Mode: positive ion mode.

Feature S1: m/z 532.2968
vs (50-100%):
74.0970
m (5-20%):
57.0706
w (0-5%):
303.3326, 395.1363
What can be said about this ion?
Low-mass fragments fit 74.0970 C4H12N+. Candidate ion formulas, none certain: C22H46NO13+ (score 0.15, explains 56%). It comes off at 1.6 min.

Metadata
Species: Nostoc punctiforme PCC 73102
Mass spectrometer: Q Exactive HF
Preparation in this study: Shaking flask cultures centrifuged; supernatant extracted by SPE, cell pellet extracted with 80% methanol; Q Exactive HF non-targeted LC-MS/MS.
Extract: 80% methanol
Material: cell pellet
Setting: shaking flask culture
Title: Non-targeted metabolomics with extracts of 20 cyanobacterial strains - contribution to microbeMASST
